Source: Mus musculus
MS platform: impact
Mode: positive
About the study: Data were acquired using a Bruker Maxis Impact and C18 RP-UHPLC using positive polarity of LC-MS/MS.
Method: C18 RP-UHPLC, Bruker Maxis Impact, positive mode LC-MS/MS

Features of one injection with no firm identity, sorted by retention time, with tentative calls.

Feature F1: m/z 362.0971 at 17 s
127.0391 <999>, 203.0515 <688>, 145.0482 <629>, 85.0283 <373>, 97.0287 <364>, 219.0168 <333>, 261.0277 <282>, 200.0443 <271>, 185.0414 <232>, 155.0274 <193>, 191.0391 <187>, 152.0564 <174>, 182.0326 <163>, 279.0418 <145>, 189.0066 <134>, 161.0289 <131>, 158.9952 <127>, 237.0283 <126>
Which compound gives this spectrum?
Losses from the precursor: C6H10O5 to 200.0443, C6H12O6 to 182.0326. Fragments with one fitting formula: 97.0287 C5H5O2+, 85.0283 C4H5O2+.

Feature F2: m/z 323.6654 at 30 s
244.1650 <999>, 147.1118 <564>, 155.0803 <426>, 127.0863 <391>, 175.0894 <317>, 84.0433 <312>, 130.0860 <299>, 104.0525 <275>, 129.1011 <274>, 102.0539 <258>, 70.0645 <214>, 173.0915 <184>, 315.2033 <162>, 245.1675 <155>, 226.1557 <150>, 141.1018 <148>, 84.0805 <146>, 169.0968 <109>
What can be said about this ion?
Fragments with one fitting formula: 102.0539 C4H8NO2+, 84.0805 C5H10N+, 70.0645 C4H8N+. Commonly read as 70.0645 (proline immonium), though other structures fit.

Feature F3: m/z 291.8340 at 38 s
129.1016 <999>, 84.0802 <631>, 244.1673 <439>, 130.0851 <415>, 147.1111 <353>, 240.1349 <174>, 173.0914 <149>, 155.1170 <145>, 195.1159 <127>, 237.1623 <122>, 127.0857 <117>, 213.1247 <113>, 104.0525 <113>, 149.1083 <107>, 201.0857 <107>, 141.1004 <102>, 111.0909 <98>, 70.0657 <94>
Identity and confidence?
Fragments with one fitting formula: 84.0802 C5H10N+, 70.0657 C4H8N+. Commonly read as 84.0802 (lysine or pipecolate immonium), though other structures fit.

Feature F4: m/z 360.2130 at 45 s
86.0962 <999> "C5H12N+", 185.1646 <870> "C10H21N2O+ (C6H9NO5 lost)", 148.0600 <554> "C5H10NO4+", 72.0809 <289> "C4H10N+", 261.1437 <258> "C11H21N2O5+ (C5H9NO lost)", 247.1283 <148> "C10H19N2O5+ (C6H11NO lost)", 186.1681 <117>, 213.1587 <95> "C11H21N2O2+ (C5H9NO4 lost)", 130.0492 <90> "C5H8NO3+", 87.1001 <80>, 262.1487 <33>
Which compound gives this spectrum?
Tentatively Ile-Val-Glu, CCC(C)C(N)C(=O)NC(C(=O)NC(CCC(=O)O)C(=O)O)C(C)C or a related isomer (C16H29N3O6, [M+H]+). Likely class: Polypeptides.
Ranked candidates for C16H29N3O6 [M+H]+: Leu-Val-Glu, CC(C)CC(N)C(=O)NC(C(=O)NC(CCC(=O)O)C(=O)O)C(C)C 0.18; Ile-Val-Glu, CCC(C)C(N)C(=O)NC(C(=O)NC(CCC(=O)O)C(=O)O)C(C)C 0.09; Val-Leu-Glu, CC(C)CC(NC(=O)C(N)C(C)C)C(=O)NC(CCC(=O)O)C(=O)O 0.04; other 0.69

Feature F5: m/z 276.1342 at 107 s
188.0700 <999> "C11H10NO2+ (C3H8N2O lost)", 146.0591 <628> "C9H8NO+ (C5H10N2O2 lost)", 144.0803 <184> "C10H10N+ (C4H8N2O3 lost)", 159.0907 <175> "C10H11N2+ (C4H7NO3 lost)", 189.0738 <102>, 118.0638 <96> "C8H8N+ (C6H10N2O3 lost)", 170.0593 <96> "C11H8NO+ (C3H10N2O2 lost)", 132.0808 <95> "C9H10N+ (C5H8N2O3 lost)", 130.0645 <79> "C9H8N+ (C5H10N2O3 lost)", 205.0975 <56> "C11H13N2O2+ (C3H5NO lost)", 142.0674 <41>, 143.0716 <40>, 147.0602 <34>
What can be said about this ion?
[M+H]+ of C14H17N3O3; probably Alanyl-tryptophan, CC(N)C(=O)NC(Cc1c[nH]c2ccccc12)C(=O)O or a near isomer. Likely class: Carboxylic acids and derivatives.
Ranked candidates for C14H17N3O3 [M+H]+: Alanyl-tryptophan, CC(N)C(=O)NC(Cc1c[nH]c2ccccc12)C(=O)O 0.71; other 0.29

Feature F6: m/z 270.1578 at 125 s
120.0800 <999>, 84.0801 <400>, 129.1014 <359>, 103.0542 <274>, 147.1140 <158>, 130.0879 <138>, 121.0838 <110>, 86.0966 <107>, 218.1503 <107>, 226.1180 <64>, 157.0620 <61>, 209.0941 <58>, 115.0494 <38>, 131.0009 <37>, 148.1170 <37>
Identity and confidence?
Fragments with one fitting formula: 120.0800 C8H10N+, 103.0542 C8H7+, 86.0966 C5H12N+, 84.0801 C5H10N+. Commonly read as 120.0800 (phenylalanine immonium), 84.0801 (lysine or pipecolate immonium), though other structures fit.

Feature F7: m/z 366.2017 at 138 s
129.1017 <999> "C6H13N2O+", 240.1345 <326>, 321.1944 <258>, 84.0438 <239> "C4H6NO+", 102.0539 <226> "C4H8NO2+", 84.0805 <184> "C5H10N+", 86.0961 <174> "C5H12N+", 222.1240 <140>, 210.1608 <128>, 139.0831 <122>, 309.1546 <102> "C16H23NO5+•", 132.1018 <101> "C6H14NO2+", 195.1140 <96>, 197.1303 <91> "C15H17+ (C3H11N3O5 lost)", 256.1673 <85> "C17H22NO+ (CH6N2O4 lost)", 136.0405 <82>, 357.2168 <78>, 72.0801 <72> "C4H10N+"
Which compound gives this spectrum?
Likely formula C18H27N3O5 ([M+H]+, ion C18H28N3O5+). A better scan would help confirm this.

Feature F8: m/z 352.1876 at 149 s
182.0816 <999> "C12H10N2+•", 136.0751 <986> "C8H10NO+", 165.0551 <629> "C12H7N+•", 239.1034 <293> "C14H13N3O+•", 86.0968 <283> "C5H12N+", 193.0975 <281> "C10H13N2O2+ (C7H13NO3 lost)", 137.0803 <129>, 147.0460 <96>, 171.1147 <88> "C13H15+ (C4H11N3O5 lost)", 123.0422 <88>, 143.1177 <75> "C7H15N2O+", 183.0847 <65>, 119.0499 <64>, 166.0593 <55>, 240.1069 <35>
What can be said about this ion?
Tentatively Leu-Gly-Tyr, CC(C)CC(N)C(=O)NCC(=O)NC(Cc1ccc(O)cc1)C(=O)O or a related isomer (C17H25N3O5, [M+H]+). Likely class: Polypeptides.
Ranked candidates for C17H25N3O5 [M+H]+: Leu-Gly-Tyr, CC(C)CC(N)C(=O)NCC(=O)NC(Cc1ccc(O)cc1)C(=O)O 0.51; Ile-Gly-Tyr, CCC(C)C(N)C(=O)NCC(=O)NC(Cc1ccc(O)cc1)C(=O)O 0.07; Gly-Leu-Tyr, CC(C)CC(NC(=O)CN)C(=O)NC(Cc1ccc(O)cc1)C(=O)O 0.04; other 0.38

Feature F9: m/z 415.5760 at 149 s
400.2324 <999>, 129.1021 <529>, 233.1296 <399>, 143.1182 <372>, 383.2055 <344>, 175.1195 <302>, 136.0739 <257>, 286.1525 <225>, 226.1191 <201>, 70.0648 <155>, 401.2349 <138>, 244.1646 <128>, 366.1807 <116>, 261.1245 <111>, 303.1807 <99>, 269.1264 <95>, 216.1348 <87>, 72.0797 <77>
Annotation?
Fragments with one fitting formula: 143.1182 C7H15N2O+, 129.1021 C6H13N2O+, 72.0797 C4H10N+, 70.0648 C4H8N+. Commonly read as 70.0648 (proline immonium), though other structures fit.

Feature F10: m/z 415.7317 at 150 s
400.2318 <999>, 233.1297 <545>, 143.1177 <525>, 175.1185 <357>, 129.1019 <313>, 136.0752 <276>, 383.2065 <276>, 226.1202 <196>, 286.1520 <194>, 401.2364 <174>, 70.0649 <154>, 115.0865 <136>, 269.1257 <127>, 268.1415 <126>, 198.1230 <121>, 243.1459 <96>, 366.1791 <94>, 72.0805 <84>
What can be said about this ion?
Fragments with one fitting formula: 143.1177 C7H15N2O+, 115.0865 C5H11N2O+, 72.0805 C4H10N+, 70.0649 C4H8N+. Commonly read as 70.0649 (proline immonium), though other structures fit.

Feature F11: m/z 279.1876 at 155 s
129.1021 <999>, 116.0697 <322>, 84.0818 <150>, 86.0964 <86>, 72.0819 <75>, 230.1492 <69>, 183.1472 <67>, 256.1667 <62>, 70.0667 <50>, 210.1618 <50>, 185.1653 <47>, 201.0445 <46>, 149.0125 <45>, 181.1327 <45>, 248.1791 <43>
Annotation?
Fragments with one fitting formula: 86.0964 C5H12N+.

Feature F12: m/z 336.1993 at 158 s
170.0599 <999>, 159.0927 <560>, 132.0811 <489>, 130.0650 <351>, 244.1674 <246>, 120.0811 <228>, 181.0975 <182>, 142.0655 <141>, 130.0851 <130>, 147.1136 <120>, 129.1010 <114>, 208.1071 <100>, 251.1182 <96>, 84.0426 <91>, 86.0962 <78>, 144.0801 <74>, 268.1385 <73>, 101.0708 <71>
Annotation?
Fragments with one fitting formula: 144.0801 C10H10N+, 132.0811 C9H10N+, 130.0650 C9H8N+, 120.0811 C8H10N+, 101.0708 C4H9N2O+, 86.0962 C5H12N+. Commonly read as 130.0650 (indole methylene), 120.0811 (phenylalanine immonium), though other structures fit.

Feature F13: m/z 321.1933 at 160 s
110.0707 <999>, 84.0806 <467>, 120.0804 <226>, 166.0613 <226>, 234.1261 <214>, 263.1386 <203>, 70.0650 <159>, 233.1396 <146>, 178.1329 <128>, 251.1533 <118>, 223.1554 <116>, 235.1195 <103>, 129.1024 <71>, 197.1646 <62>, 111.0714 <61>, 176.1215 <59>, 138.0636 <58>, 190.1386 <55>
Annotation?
Fragments with one fitting formula: 129.1024 C6H13N2O+, 120.0804 C8H10N+, 84.0806 C5H10N+, 70.0650 C4H8N+. Commonly read as 120.0804 (phenylalanine immonium), 84.0806 (lysine or pipecolate immonium), 70.0650 (proline immonium), though other structures fit.

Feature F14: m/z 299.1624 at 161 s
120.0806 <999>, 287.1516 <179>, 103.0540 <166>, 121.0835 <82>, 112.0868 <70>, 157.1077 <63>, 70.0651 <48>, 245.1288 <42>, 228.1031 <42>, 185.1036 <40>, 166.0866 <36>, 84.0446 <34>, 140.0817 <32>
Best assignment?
Fragments with one fitting formula: 120.0806 C8H10N+, 103.0540 C8H7+. Commonly read as 120.0806 (phenylalanine immonium), though other structures fit.

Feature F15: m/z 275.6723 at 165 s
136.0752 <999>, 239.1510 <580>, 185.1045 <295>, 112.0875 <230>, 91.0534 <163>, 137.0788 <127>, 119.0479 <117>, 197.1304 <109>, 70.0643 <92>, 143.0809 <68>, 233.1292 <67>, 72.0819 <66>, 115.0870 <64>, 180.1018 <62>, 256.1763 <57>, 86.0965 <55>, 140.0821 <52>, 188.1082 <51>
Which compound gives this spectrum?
Fragments with one fitting formula: 70.0643 C4H8N+.

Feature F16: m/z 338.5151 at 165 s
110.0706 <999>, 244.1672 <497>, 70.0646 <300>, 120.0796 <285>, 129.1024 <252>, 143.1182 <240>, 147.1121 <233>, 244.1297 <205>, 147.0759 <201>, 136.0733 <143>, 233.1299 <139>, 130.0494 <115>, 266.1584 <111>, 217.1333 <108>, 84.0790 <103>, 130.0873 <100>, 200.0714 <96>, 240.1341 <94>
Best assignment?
Fragments with one fitting formula: 130.0494 C5H8NO3+, 129.1024 C6H13N2O+, 120.0796 C8H10N+, 70.0646 C4H8N+. Commonly read as 120.0796 (phenylalanine immonium), 70.0646 (proline immonium), though other structures fit.

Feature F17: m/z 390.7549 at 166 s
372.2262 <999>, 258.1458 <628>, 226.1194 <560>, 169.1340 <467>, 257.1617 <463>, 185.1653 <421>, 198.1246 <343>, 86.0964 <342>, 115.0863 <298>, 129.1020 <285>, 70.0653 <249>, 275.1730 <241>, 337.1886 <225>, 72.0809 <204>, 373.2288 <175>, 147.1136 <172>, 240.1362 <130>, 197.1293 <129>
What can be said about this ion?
Fragments with one fitting formula: 115.0863 C5H11N2O+, 86.0964 C5H12N+, 72.0809 C4H10N+, 70.0653 C4H8N+. Commonly read as 86.0964 (leucine or isoleucine immonium), 70.0653 (proline immonium), though other structures fit.

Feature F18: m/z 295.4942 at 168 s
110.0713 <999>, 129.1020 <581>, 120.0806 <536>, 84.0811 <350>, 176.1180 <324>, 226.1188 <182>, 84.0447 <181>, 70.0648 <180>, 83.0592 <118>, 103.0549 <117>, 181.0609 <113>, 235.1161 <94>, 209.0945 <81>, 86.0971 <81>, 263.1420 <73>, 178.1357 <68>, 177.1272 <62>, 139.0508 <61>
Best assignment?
Fragments with one fitting formula: 86.0971 C5H12N+, 84.0811 C5H10N+, 84.0447 C4H6NO+, 70.0648 C4H8N+. Commonly read as 84.0811 (lysine or pipecolate immonium), 84.0447 (glutamate or glutamine fragment), 70.0648 (proline immonium), though other structures fit.

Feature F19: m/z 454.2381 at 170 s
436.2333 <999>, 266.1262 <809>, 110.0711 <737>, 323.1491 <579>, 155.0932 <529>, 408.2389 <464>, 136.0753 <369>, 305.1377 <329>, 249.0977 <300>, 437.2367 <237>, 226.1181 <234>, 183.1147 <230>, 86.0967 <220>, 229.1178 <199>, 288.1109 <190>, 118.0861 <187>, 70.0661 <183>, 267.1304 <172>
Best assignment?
Fragments with one fitting formula: 118.0861 C5H12NO2+, 86.0967 C5H12N+. Commonly read as 86.0967 (leucine or isoleucine immonium), though other structures fit.

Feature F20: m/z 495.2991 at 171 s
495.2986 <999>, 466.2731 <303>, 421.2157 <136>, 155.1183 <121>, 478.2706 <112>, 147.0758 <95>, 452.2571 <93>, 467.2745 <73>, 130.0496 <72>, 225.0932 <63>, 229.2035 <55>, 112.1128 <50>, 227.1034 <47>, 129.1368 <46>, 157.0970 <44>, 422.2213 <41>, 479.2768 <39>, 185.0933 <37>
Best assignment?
Losses from the precursor: NH3 to 478.2706. Fragments with one fitting formula: 130.0496 C5H8NO3+, 129.1368 C7H17N2+.

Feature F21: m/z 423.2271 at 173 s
136.0758 <999> "C8H10NO+", 181.0981 <216>, 242.1509 <156>, 137.0790 <97>, 243.1362 <96> "C16H19O2+ (C4H12N4O4 lost)", 197.1296 <81>, 147.0441 <64> "C9H7O2+", 132.1019 <58> "C6H14NO2+", 119.0494 <54> "C8H7O+", 202.0874 <48>, 292.1314 <34>, 258.0775 <33>, 91.0544 <33>
Annotation?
Ion formula probably C20H31N4O6+. A better scan would help confirm this.
Ranked candidates for C20H30N4O6 [M+H]+: NCCCCN(CCCN)C(=O)C(Cc1ccc(O)cc1)NC(=O)C1OC1C(=O)O 0.10; Tyr-Gln-Leu, CC(C)CC(NC(=O)C(CCC(N)=O)NC(=O)C(N)Cc1ccc(O)cc1)C(=O)O 0.07; Gln-Tyr-Ile, CCC(C)C(NC(=O)C(Cc1ccc(O)cc1)NC(=O)C(N)CCC(N)=O)C(=O)O 0.03; other 0.80

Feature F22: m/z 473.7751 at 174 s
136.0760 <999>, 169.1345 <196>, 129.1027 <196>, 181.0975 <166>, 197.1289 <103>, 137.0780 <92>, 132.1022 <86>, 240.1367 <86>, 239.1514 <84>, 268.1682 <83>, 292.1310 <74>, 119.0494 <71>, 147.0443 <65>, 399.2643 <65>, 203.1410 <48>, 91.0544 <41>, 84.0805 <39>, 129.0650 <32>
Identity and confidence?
Fragments with one fitting formula: 136.0760 C8H10NO+, 132.1022 C6H14NO2+, 129.1027 C6H13N2O+. Commonly read as 136.0760 (tyrosine immonium), though other structures fit.

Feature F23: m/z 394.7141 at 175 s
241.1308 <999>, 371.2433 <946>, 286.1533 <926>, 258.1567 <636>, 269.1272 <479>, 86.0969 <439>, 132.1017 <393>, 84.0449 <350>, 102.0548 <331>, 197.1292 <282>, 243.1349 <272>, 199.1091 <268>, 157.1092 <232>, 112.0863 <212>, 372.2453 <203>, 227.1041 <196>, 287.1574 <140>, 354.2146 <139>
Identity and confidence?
Fragments with one fitting formula: 132.1017 C6H14NO2+, 102.0548 C4H8NO2+, 86.0969 C5H12N+, 84.0449 C4H6NO+. Commonly read as 86.0969 (leucine or isoleucine immonium), 84.0449 (glutamate or glutamine fragment), though other structures fit.

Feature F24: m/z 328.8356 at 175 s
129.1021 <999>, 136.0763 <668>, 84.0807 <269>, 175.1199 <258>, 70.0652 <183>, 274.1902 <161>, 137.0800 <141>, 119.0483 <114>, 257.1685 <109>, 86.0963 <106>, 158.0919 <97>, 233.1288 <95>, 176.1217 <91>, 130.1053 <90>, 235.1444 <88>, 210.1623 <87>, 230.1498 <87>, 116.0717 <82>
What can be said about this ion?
Fragments with one fitting formula: 86.0963 C5H12N+, 84.0807 C5H10N+, 70.0652 C4H8N+. Commonly read as 84.0807 (lysine or pipecolate immonium), 70.0652 (proline immonium), though other structures fit.

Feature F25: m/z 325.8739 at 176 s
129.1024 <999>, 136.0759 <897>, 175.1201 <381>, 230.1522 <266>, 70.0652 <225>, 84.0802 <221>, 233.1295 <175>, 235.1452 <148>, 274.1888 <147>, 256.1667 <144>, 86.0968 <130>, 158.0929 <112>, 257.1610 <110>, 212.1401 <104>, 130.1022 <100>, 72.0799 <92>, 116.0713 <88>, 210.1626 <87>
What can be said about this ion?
Fragments with one fitting formula: 86.0968 C5H12N+, 84.0802 C5H10N+, 72.0799 C4H10N+, 70.0652 C4H8N+. Commonly read as 84.0802 (lysine or pipecolate immonium), 70.0652 (proline immonium), though other structures fit.
